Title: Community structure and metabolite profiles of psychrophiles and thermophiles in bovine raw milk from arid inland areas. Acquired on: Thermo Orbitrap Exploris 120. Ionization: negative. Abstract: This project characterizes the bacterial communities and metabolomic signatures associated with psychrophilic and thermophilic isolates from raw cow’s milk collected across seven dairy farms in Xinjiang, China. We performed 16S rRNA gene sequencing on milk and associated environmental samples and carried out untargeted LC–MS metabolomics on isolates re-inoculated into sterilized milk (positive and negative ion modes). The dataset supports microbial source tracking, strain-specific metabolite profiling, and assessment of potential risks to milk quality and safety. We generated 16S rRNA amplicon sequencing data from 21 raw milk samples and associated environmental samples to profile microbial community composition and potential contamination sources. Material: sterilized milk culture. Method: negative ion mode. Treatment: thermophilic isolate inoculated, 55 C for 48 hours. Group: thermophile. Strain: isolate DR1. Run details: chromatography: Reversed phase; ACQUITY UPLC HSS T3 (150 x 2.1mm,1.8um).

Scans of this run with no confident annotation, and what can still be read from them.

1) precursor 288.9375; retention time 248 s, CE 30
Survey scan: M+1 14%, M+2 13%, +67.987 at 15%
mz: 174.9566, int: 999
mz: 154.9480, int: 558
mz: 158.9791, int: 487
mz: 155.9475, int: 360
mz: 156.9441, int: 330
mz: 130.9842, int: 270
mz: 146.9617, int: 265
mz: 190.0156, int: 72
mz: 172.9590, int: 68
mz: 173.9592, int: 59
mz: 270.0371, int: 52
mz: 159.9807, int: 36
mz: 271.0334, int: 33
Reads as inorganic or metal-containing ion. (p = 0.80)

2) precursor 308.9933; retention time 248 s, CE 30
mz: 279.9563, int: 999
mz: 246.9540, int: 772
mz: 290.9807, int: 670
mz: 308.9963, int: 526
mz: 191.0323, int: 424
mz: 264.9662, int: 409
Reads as inorganic or metal-containing ion. (p = 0.80)

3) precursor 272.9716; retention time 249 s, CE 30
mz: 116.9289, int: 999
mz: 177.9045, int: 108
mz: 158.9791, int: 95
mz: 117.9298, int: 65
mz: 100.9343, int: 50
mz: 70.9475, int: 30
Reads as inorganic or metal-containing ion. (p = 0.80) The spectrum may be mixed.
